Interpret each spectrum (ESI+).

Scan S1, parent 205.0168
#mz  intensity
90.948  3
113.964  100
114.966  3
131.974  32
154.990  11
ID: Likely inorganic or metal-containing ion. Estimated probability 0.80. tR 3.0 min.

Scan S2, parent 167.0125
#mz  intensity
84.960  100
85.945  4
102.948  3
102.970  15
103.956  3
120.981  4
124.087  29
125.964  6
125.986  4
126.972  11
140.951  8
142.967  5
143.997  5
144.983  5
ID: Likely inorganic or metal-containing ion. Estimated probability 0.80. tR 3.0 min.

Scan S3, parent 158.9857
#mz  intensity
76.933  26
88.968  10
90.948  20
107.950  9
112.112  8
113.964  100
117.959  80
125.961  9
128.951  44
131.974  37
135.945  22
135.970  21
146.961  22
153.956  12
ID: Likely inorganic or metal-containing ion. Estimated probability 0.80. tR 3.0 min.

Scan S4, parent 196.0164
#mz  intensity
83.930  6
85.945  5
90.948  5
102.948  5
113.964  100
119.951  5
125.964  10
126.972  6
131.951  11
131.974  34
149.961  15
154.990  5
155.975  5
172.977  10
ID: Likely inorganic or metal-containing ion. Estimated probability 0.80. tR 3.0 min.

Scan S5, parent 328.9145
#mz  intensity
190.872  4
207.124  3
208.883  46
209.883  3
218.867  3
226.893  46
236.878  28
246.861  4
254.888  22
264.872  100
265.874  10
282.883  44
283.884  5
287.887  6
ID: Likely inorganic or metal-containing ion. Estimated probability 0.80. tR 3.0 min.

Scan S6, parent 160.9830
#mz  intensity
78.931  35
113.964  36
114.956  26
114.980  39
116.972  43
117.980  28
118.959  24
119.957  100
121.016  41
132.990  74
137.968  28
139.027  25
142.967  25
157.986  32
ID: Likely inorganic or metal-containing ion. Estimated probability 0.80. tR 3.0 min.

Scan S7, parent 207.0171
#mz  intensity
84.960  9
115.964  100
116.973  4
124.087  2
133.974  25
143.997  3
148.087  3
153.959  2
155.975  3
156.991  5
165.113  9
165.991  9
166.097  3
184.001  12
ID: Likely inorganic or metal-containing ion. This scan alone may not settle the call. Estimated probability 0.73. tR 2.9 min.

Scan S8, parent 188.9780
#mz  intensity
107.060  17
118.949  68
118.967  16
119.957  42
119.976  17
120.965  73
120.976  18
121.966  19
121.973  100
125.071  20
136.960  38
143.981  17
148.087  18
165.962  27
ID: Likely inorganic or metal-containing ion. Estimated probability 0.80. tR 3.0 min.

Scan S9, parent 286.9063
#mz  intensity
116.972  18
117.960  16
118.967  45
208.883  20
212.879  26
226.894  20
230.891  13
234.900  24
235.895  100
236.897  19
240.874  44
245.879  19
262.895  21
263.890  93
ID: Likely inorganic or metal-containing ion. Estimated probability 0.80. tR 3.0 min.

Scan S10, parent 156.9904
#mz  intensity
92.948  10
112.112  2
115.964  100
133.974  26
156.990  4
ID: Likely inorganic or metal-containing ion. Estimated probability 0.80. tR 2.9 min.

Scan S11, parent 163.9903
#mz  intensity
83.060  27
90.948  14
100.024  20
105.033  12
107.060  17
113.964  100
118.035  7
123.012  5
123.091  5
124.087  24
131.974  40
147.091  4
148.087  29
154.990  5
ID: Likely inorganic or metal-containing ion. Estimated probability 0.80. tR 3.0 min.

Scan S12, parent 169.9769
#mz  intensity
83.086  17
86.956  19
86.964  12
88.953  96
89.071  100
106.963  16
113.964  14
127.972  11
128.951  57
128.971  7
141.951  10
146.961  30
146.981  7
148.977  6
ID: Likely inorganic or metal-containing ion. This scan alone may not settle the call. Estimated probability 0.78. tR 3.0 min.

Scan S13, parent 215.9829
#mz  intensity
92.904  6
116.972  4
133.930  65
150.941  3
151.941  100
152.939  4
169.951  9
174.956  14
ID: Likely inorganic or metal-containing ion. Estimated probability 0.80. tR 3.0 min.

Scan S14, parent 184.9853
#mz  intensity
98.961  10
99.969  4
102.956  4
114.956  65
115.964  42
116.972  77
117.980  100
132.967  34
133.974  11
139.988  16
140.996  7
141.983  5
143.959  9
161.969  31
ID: Likely inorganic or metal-containing ion. Estimated probability 0.80. tR 3.0 min.

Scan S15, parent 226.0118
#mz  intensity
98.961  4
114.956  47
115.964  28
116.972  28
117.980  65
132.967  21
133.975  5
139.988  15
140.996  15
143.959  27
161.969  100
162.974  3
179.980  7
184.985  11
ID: Likely inorganic or metal-containing ion. Estimated probability 0.80. tR 3.0 min.

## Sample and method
Acquired on: Q Exactive
Method: C18 UHPLC, Q Exactive, positive mode
Run type: blank
Project: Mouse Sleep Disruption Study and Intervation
